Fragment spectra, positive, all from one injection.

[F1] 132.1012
large (> 40 %) at m/z 86.0967 [C5H12N+ loss of CH2O2], 132.1016 [C6H14NO2+ precursor].
small (≤ 10 %) at m/z 86.0607 [C4H8NO+ loss of C2H6O], 113.9608, 120.0263, 111.0204.
-> Tentatively Leucine, CC(C)CC(N)C(=O)O or a related isomer (C6H13NO2, [M+H]+). (p = 0.50). RT 228 s.
Chance of each structure for C6H13NO2 [M+H]+: Leucine, CC(C)CC(N)C(=O)O: 0.50; Isoleucine, CCC(C)C(N)C(=O)O: 0.07; none of these: 0.43

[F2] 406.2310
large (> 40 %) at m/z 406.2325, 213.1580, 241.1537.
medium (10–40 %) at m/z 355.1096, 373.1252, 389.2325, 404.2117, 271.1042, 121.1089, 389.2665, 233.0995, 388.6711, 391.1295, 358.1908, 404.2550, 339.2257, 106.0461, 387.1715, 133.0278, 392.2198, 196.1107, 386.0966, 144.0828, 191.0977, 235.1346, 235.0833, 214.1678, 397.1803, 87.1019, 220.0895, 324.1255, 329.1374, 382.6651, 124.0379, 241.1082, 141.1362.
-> Ion formula probably C21H32N3O5+. A better scan would help confirm this. RT 230 s.

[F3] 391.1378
large (> 40 %) at m/z 355.1156 [C20H19O6+ loss of 2 H2O], 313.1078 [C18H17O5+ loss of C2H6O3], 271.0923 [C16H15O4+ loss of C4H8O4], 373.1279 [C20H21O7+ loss of H2O].
medium (10–40 %) at m/z 132.0822, 213.1209, 130.0631, 136.0607, 389.2166, 131.0655, 182.0494, 353.1036, 84.0834, 253.0846 [C16H13O3+ loss of C4H10O5], 321.6749, 356.1206, 187.0795, 211.0719, 272.0984, 167.0706 [C9H11O3+], 387.2066, 314.1039, 150.1326, 189.1002, 313.9867, 354.2480.
small (≤ 10 %) at m/z 132.1020, 176.0753, 247.1629, 357.2367, 142.0682, 169.0911, 249.1584, 368.8274, 271.1803, 327.1251.
-> Ion formula probably C20H23O8+. (p = 0.61). RT 231 s.

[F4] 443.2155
large (> 40 %) at m/z 443.2166 [C24H31N2O6+ precursor], 177.0542 [C10H9O3+], 145.0282 [C9H5O2+].
medium (10–40 %) at m/z 267.1732 [C19H23O+ loss of C5H8N2O5], 441.2692, 248.0616, 441.2146, 268.1769, 122.8486, 441.1723, 86.0961 [C5H12N+], 183.0219, 147.1118 [C6H15N2O2+], 310.1667, 282.1581.
small (≤ 10 %) at m/z 194.1218, 341.2119 [C22H29O3+ loss of C2H2N2O3], 422.1186, 358.0721, 138.0671, 169.1268, 269.1849 [C14H25N2O3+ loss of C10H6O3], 362.2368, 383.1462 [C22H23O6+ loss of C2H8N2], 426.1058, 435.1862, 129.9869, 198.1167, 301.1468, 315.1074, 120.0747, 320.2239, 97.0603, 215.0815 [C12H11N2O2+], 430.0866, 125.0927.
-> Ion formula probably C24H31N2O6+. A better scan would help confirm this. (p = 0.80). RT 232 s.

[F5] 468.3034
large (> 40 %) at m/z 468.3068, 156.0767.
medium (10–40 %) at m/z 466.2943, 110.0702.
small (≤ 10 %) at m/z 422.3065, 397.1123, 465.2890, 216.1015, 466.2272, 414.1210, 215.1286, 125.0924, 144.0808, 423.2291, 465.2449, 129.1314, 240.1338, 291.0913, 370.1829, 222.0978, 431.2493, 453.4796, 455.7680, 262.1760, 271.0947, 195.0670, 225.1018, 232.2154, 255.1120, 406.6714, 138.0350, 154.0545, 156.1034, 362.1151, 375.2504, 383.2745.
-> Ion formula probably C24H42N3O6+. A better scan would help confirm this. RT 237 s.

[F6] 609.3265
large (> 40 %) at m/z 609.3274 [C33H45N4O7+ precursor], 359.1615, 466.2288 [C26H32N3O5+ loss of C7H13NO2].
medium (10–40 %) at m/z 467.2403 [C28H35O6+ loss of C5H10N4O], 591.3164 [C33H43N4O6+ loss of H2O], 607.3174, 606.3074, 360.1641, 271.1395 [C11H19N4O4+], 299.1365 [C17H19N2O3+], 207.1214, 469.2482 [C30H33N2O3+ loss of C3H12N2O4], 484.2532, 589.3002, 592.3149, 331.1591 [C13H23N4O6+], 482.2271, 438.2039 [C24H28N3O5+ loss of C9H17NO2], 485.2409, 213.1253 [C15H17O+], 159.0879, 440.2635, 344.1665 [C16H26NO7+], 401.1812, 82.9936, 153.0562, 320.6826, 464.2210 [C31H30NO3+ loss of C2H15N3O4], 531.2982, 86.0978, 581.3148.
small (≤ 10 %) at m/z 358.1385, 467.1832 [C25H27N2O7+ loss of C8H18N2], 468.2425, 593.3353, 300.1395.
-> Likely formula C33H44N4O7 ([M+H]+, ion C33H45N4O7+). Likely class: Tetrapyrroles and derivatives. A better scan would help confirm this. (p = 0.87). RT 237 s.

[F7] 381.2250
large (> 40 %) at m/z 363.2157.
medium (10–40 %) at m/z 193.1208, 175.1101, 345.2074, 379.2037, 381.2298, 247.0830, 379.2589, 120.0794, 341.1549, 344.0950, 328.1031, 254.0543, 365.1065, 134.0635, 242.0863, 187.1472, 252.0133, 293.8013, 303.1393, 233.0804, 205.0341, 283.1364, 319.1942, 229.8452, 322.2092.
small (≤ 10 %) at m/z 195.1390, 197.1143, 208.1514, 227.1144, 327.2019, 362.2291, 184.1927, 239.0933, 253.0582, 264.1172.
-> Neutral losses: H2O to 363.2157. Formula candidates: C21H33O6+ (37% of fragment height); C22H29N4O2+ (45% of fragment height). The first would be C21H32O6 as [M+H]+. Under C21H33O6+: fragment formulas: 363.2157 C21H31O5+, 345.2074 C21H29O4+, 197.1143 C11H17O3+, 193.1208 C12H17O2+, 187.1472 C14H19+, 175.1101 C12H15O+. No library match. RT 238 s.

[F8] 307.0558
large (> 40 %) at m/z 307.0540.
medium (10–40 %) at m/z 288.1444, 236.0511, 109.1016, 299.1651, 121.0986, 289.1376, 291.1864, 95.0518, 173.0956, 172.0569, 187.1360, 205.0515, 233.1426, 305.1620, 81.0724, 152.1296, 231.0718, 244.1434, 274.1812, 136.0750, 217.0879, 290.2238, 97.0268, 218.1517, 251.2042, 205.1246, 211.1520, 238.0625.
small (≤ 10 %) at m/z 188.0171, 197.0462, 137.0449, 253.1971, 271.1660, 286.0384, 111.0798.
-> The ion is C16H12NaO5+. Another ion of the same compound would help confirm this. Much of the strong signal is not assigned to this ion. RT 240 s.

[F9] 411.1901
large (> 40 %) at m/z 177.0527 [C10H9O3+], 411.1894 [C23H27N2O5+ precursor], 235.1453 [C18H19+ loss of C5H8N2O5].
medium (10–40 %) at m/z 145.0260 [C9H5O2+], 147.0441 [C9H7O2+], 265.1522 [C14H21N2O3+ loss of C9H6O2], 261.1192 [C14H17N2O3+ loss of C9H10O2].
small (≤ 10 %) at m/z 409.2176, 149.0607, 178.0569, 119.0467, 236.1510, 235.0650, 291.1192 [C16H19O5+ loss of C7H8N2], 148.0468, 116.0682, 142.8777, 156.1895, 146.0623, 377.0943, 359.0430, 409.2696, 391.2222.
-> [M+H]+ of C23H26N2O5; best candidate, uncertain: COc1cc(C=CC(=O)NCCCCNC(=O)C=Cc2ccc(O)cc2)ccc1O. Likely class: Cinnamic acids and derivatives. (p = 0.69). RT 241 s.
Chance of each structure for C23H26N2O5 [M+H]+: COc1cc(C=CC(=O)NCCCCNC(=O)C=Cc2ccc(O)cc2)ccc1O: 0.69; Coumaroyl feruloylputrescine, COc1cc(C=CC(=O)N(CCCCN)C(=O)C=Cc2ccc(O)cc2)ccc1O: 0.04; none of these: 0.27

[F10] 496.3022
large (> 40 %) at m/z 184.0728, 496.3049 [C23H47NO8P+ precursor].
medium (10–40 %) at m/z 104.1078 [C5H14NO+], 125.0003 [C2H6O4P+], 494.2971, 481.2859, 130.0639 [C9H8N+], 116.0740, 337.2407, 479.3091, 480.2749, 478.2799, 479.2180, 494.2288.
small (≤ 10 %) at m/z 185.0732, 223.1189, 137.0593 [C8H9O2+], 201.1263 [C14H17O+], 355.0855, 493.1892, 231.0616, 266.1493 [C11H25NO4P+], 346.1845, 269.0732, 439.2705, 153.0905 [C9H13O2+], 374.6942, 249.0527, 307.1995 [C15H32O4P+ loss of C8H15NO4], 152.0717, 241.1189, 303.1690 [C15H28O4P+ loss of C8H19NO4], 368.1896, 339.1353, 462.2949, 468.7957.
-> Tentatively the lipid PC 15:0 (C23H46NO8P, [M+H]+). A better scan would help confirm this. (p = 0.54). RT 241 s.

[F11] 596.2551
large (> 40 %) at m/z 462.2666, 480.2775, 498.2868 [C26H44NO6S+ loss of H2O4S].
medium (10–40 %) at m/z 337.2515, 463.2726, 126.0209 [C2H8NO3S+].
small (≤ 10 %) at m/z 319.2398 [C24H31+], 481.2791, 199.1460 [C15H19+], 338.2527, 227.1412 [C16H19O+], 464.2687, 173.1283, 171.1139, 213.1616 [C16H21+], 499.2886, 185.1314 [C14H17+], 296.2056, 320.2412, 594.3053, 573.7637, 104.1093, 209.1333, 352.1572, 215.1415 [C15H19O+].
-> Tentatively 3-Sulfocholyltaurine, CC(CCC(=O)NCCS(=O)(=O)O)C1CCC2C3C(O)CC4CC(OS(=O)(=O)O)CCC4(C)C3CC(O)C12C or a related isomer (C26H45NO10S2, [M+H]+). (p = 0.52). RT 242 s.
Chance of each structure for C26H45NO10S2 [M+H]+: 3-Sulfocholyltaurine, CC(CCC(=O)NCCS(=O)(=O)O)C1CCC2C3C(O)CC4CC(OS(=O)(=O)O)CCC4(C)C3CC(O)C12C: 0.32; CC(CCC(=O)NCCS(=O)(=O)O)C1CCC2C3C(OS(=O)(=O)O)CC4CC(O)CCC4(C)C3CC(O)C12C: 0.07; CC(CCC(=O)NCCS(=O)(=O)O)C1CCC2C3C(OS(=O)(=O)O)C(O)C4CC(O)CCC4(C)C3CCC12C: 0.03; none of these: 0.58

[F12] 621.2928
large (> 40 %) at m/z 621.2927 [C33H41N4O8+ precursor], 577.2991 [C32H41N4O6+ loss of CO2], 520.2693 [C31H38NO6+ loss of C2H3N3O2], 339.1314, 311.1387.
medium (10–40 %) at m/z 603.2834 [C33H39N4O7+ loss of H2O], 395.2484, 452.2156, 484.2533, 604.2846, 164.0693 [C9H10NO2+], 436.2184 [C25H30N3O4+ loss of C8H11NO4], 337.1168 [C19H17N2O4+], 538.2827 [C30H40N3O6+ loss of C3HNO2], 166.0848 [C9H12NO2+], 521.2692 [C29H37N4O5+ loss of C4H4O3], 618.2398, 313.1556, 462.2071, 297.1253, 148.0022, 485.2560, 502.2630, 313.1119 [C12H17N4O6+], 357.1448, 287.1390, 539.2811 [C29H39N4O6+ loss of C4H2O2], 279.1115 [C17H15N2O2+], 437.2153, 146.0604 [C9H8NO+], 140.0664, 601.2640, 312.1426, 619.2364.
small (≤ 10 %) at m/z 232.1359, 605.3314.
-> Likely formula C33H40N4O8 ([M+H]+, ion C33H41N4O8+). A better scan would help confirm this. (p = 0.86). RT 243 s.

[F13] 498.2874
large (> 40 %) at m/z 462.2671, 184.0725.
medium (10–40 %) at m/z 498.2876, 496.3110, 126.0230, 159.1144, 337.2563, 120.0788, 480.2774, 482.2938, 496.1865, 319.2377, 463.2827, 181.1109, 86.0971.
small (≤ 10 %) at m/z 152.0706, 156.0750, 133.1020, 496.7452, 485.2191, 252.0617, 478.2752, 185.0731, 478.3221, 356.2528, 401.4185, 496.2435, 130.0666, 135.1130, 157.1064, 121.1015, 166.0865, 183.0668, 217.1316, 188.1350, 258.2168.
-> Neutral losses: H2O to 480.2774, 2 H2O to 462.2671. Small ions: 121.1015 C9H13+, 86.0971 C5H12N+. No formula scored well. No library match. RT 244 s.

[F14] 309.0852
large (> 40 %) at m/z 309.0847 [C17H13N2O4+ precursor], 263.0794 [C16H11N2O2+ loss of CH2O2].
medium (10–40 %) at m/z 281.0895 [C16H13N2O3+ loss of CO], 264.0847, 206.0807, 205.0732 [C14H9N2+ loss of C3H4O4].
small (≤ 10 %) at m/z 207.0881, 282.0945, 180.0783 [C13H10N+ loss of C4H3NO4], 217.0730 [C15H9N2+ loss of C2H4O4], 216.0669.
-> Likely Flazin, O=C(O)c1cc2c([nH]c3ccccc32)c(-c2ccc(CO)o2)n1 (C17H12N2O4, [M+H]+). (p = 0.79). RT 245 s.
Chance of each structure for C17H12N2O4 [M+H]+: Flazin, O=C(O)c1cc2c([nH]c3ccccc32)c(-c2ccc(CO)o2)n1: 0.79; none of these: 0.21

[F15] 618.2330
large (> 40 %) at m/z 520.2714 [C26H43NNaO6S+ loss of H2O4S], 148.0021.
medium (10–40 %) at m/z 339.1274, 521.2708, 395.2619, 603.2767, 484.2479, 616.1864, 503.2667, 615.1724, 131.0811, 538.2732, 452.2156, 311.1413, 148.0792 [C6H14NOS+], 239.1460, 360.1610, 177.0563 [C7H13O3S+], 516.1699, 195.0720, 615.2698, 502.2141 [C20H40NO9S2+ loss of C6H5NaO], 609.8245, 143.1167, 207.0712, 502.2594, 613.8368, 211.1466, 289.1499, 436.2292, 599.2507, 132.1075, 293.1330, 193.1112, 200.0890, 229.1503.
-> Ion formula probably C26H45NNaO10S2+. A better scan would help confirm this. (p = 0.80). RT 248 s.

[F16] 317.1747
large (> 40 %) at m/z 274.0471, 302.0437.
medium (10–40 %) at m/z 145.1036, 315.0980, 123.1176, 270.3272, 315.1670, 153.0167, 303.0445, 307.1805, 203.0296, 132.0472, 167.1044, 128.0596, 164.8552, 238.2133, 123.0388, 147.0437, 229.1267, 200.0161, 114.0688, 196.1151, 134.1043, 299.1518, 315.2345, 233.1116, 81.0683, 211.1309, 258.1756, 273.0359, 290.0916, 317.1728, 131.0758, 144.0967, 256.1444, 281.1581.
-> Ion formula probably C19H25O4+. A better scan would help confirm this. Much of the strong signal is not assigned to this ion. RT 249 s.

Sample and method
Source: Mus musculus
Mass spectrometer: maXis
Preparation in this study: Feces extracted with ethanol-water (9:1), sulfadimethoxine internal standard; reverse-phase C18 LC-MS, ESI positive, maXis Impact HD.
Sample: strain: C57Bl/6; method: reverse phase C18, ESI positive, maXis Impact HD; time: 2 months; treatment: normal chow diet; antibiotics: none; extract: ethanol-water (9:1); health: no IgA; genotype: Iga knockout; material: feces
Dataset: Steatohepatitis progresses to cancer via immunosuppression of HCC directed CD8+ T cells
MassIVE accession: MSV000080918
